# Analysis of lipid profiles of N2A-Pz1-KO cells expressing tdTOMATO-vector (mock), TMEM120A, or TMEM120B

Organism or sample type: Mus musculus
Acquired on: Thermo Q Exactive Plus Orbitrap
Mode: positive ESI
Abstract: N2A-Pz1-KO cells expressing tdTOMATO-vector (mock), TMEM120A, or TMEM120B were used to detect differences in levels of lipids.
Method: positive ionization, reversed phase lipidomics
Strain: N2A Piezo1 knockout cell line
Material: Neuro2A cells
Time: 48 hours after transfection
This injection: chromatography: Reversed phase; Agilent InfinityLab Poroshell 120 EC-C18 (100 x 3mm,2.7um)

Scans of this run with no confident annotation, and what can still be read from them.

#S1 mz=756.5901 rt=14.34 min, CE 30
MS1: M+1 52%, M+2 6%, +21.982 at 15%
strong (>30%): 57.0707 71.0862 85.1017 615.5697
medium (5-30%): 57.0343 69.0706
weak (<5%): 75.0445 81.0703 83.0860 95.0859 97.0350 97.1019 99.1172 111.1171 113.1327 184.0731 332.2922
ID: Ion formula probably C43H83NO7P+.
Peak formulas, by exact mass: 57.0343 C3H5O+ | 57.0707 C4H9+ | 69.0706 C5H9+ | 71.0862 C5H11+ | 83.0860 C6H11+ | 85.1017 C6H13+ | 97.1019 C7H13+ | 99.1172 C7H15+ | 184.0731 C5H15NO4P+

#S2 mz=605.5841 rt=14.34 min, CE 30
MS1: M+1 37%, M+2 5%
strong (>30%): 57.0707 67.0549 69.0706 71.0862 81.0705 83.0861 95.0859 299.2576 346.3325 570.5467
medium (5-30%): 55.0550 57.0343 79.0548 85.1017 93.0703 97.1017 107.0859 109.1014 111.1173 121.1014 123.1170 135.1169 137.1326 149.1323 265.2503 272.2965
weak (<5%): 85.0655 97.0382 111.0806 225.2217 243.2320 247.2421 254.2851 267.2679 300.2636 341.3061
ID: Low-mass fragments fit 137.1326 C10H17+, 135.1169 C10H15+, 123.1170 C9H15+, 121.1014 C9H13+, 111.1173 C8H15+, 109.1014 C8H13+, 107.0859 C8H11+, 97.1017 C7H13+, 95.0859 C7H11+, 93.0703 C7H9+, 85.1017 C6H13+, 83.0861 C6H11+, 81.0705 C6H9+, 79.0548 C6H7+.

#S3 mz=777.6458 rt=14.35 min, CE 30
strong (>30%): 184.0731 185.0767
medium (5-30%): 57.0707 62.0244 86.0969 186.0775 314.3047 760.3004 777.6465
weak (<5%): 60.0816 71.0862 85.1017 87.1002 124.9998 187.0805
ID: A weak lead: PC O-35:1, C43H86NO7P, [M+NH4]+. The spectrum may be mixed.
Peak formulas, by exact mass: 57.0707 C4H9+ | 62.0244 CH4NO2+ | 86.0969 C5H12N+ | 124.9998 C2H6O4P+ | 184.0731 C5H15NO4P+ | 777.6465 precursor

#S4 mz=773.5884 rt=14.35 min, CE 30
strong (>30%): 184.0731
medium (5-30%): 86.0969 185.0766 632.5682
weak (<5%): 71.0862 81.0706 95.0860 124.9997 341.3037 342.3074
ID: Composition C43H83NO8P+; not identified further. Likely class: Glycerophospholipids. What was isolated is the M+1 isotope of that ion. The spectrum may be mixed.

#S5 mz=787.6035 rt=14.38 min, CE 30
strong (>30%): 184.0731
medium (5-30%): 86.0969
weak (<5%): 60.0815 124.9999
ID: Composition C44H85NO8P+; not identified further. Likely class: Glycerophospholipids. What was isolated is the M+1 isotope of that ion. The spectrum may be mixed.

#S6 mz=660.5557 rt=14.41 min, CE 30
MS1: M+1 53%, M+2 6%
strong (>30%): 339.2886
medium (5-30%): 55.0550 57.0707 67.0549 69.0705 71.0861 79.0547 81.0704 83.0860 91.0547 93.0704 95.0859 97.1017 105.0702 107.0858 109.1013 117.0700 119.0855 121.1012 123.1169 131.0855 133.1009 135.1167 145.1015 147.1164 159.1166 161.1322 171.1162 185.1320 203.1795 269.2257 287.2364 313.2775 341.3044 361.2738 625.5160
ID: Composition C41H74NO5+; not identified further.
Peak formulas, by exact mass: 55.0550 C4H7+ | 57.0707 C4H9+ | 67.0549 C5H7+ | 69.0705 C5H9+ | 71.0861 C5H11+ | 79.0547 C6H7+ | 81.0704 C6H9+ | 83.0860 C6H11+ | 91.0547 C7H7+ | 93.0704 C7H9+ | 95.0859 C7H11+ | 97.1017 C7H13+ | 105.0702 C8H9+ | 107.0858 C8H11+ | 109.1013 C8H13+ | 117.0700 C9H9+ | 119.0855 C9H11+ | 121.1012 C9H13+ | 123.1169 C9H15+ | 131.0855 C10H11+ | 133.1009 C10H13+ | 135.1167 C10H15+ | 145.1015 C11H13+ | 147.1164 C11H15+ | 159.1166 C12H15+ | 161.1322 C12H17+ | 171.1162 C13H15+ | 185.1320 C14H17+ | 203.1795 C15H23+ | 313.2775 C22H35N+• | 361.2738 C23H37O3+

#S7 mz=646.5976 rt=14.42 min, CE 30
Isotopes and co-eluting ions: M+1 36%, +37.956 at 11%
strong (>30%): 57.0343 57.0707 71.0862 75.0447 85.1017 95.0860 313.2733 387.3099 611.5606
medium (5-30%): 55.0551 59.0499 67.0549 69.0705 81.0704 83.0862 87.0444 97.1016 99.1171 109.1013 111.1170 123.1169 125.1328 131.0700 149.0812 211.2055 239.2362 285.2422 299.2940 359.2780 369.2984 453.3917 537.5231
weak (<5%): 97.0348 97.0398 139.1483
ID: Low-mass fragments fit 149.0812 C6H13O4+, 125.1328 C9H17+, 123.1169 C9H15+, 111.1170 C8H15+, 109.1013 C8H13+, 99.1171 C7H15+, 97.1016 C7H13+, 95.0860 C7H11+, 87.0444 C4H7O2+, 85.1017 C6H13+, 81.0704 C6H9+, 75.0447 C3H7O2+, 67.0549 C5H7+.

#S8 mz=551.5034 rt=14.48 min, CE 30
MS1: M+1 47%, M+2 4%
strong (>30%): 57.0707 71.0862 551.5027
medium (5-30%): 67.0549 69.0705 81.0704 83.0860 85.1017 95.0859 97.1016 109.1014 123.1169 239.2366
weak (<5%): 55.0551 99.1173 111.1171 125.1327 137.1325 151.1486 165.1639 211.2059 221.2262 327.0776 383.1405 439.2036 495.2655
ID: Ion formula probably C35H67O4+.
Peak formulas, by exact mass: 55.0551 C4H7+ | 57.0707 C4H9+ | 67.0549 C5H7+ | 69.0705 C5H9+ | 71.0862 C5H11+ | 81.0704 C6H9+ | 83.0860 C6H11+ | 85.1017 C6H13+ | 95.0859 C7H11+ | 97.1016 C7H13+ | 99.1173 C7H15+ | 109.1014 C8H13+ | 111.1171 C8H15+ | 123.1169 C9H15+ | 137.1325 C10H17+ | 239.2366 C16H31O+ | 551.5027 precursor

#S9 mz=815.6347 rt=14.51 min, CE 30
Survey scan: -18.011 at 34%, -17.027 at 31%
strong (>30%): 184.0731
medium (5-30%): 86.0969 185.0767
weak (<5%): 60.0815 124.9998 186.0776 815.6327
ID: [M+H]+ of PC 38:2, C46H88NO8P. What was isolated is the M+1 isotope of that ion.

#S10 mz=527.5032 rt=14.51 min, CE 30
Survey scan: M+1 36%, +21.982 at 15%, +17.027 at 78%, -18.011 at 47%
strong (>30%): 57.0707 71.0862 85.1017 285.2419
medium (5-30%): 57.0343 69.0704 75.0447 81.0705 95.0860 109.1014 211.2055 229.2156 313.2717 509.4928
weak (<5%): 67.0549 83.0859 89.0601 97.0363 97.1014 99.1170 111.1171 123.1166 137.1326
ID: Composition C33H67O4+; not identified further.
Peak formulas, by exact mass: 57.0343 C3H5O+ | 57.0707 C4H9+ | 69.0704 C5H9+ | 71.0862 C5H11+ | 75.0447 C3H7O2+ | 81.0705 C6H9+ | 83.0859 C6H11+ | 85.1017 C6H13+ | 95.0860 C7H11+ | 109.1014 C8H13+ | 211.2055 C14H27O+ | 509.4928 C33H65O3+ (loss of H2O)

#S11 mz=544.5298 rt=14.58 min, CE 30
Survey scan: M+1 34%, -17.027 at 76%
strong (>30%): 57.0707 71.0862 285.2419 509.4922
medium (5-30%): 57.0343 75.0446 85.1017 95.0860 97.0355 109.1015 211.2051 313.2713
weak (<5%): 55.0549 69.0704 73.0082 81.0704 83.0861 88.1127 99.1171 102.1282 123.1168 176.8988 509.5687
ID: Composition C33H70NO4+; not identified further.

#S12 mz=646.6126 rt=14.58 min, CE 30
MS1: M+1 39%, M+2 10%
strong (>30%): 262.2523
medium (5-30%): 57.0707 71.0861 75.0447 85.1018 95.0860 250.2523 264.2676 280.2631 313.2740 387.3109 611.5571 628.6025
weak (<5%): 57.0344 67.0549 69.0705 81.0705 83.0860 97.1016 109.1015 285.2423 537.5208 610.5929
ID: Composition C42H80NO3+; not identified further.

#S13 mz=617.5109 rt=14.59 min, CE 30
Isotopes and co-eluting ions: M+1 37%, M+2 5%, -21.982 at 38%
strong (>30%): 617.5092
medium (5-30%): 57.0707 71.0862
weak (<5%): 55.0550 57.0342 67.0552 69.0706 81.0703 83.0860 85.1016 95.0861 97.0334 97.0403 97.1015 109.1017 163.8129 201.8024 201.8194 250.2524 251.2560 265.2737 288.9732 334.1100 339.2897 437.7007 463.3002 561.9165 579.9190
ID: Low-mass fragments fit 109.1017 C8H13+, 97.1015 C7H13+, 97.0403 C4H5N2O+, 95.0861 C7H11+, 85.1016 C6H13+, 83.0860 C6H11+, 81.0703 C6H9+.

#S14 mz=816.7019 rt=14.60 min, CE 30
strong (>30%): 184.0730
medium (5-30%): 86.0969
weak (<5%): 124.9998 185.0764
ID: Probably SM 42:1;O2, C47H95N2O6P, as [M+H]+. What was isolated is the M+1 isotope of that ion. The spectrum may be mixed.

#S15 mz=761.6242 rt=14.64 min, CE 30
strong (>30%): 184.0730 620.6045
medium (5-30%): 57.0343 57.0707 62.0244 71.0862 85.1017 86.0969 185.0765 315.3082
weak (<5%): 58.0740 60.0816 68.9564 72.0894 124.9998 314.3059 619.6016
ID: Composition C43H87NO7P+; not identified further. What was isolated is the M+1 isotope of that ion. The spectrum may be mixed.

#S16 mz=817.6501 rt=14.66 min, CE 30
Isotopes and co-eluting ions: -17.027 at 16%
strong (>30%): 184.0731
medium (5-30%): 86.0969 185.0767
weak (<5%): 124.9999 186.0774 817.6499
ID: [M+H]+ of PC 38:1, C46H90NO8P. What was isolated is the M+1 isotope of that ion.
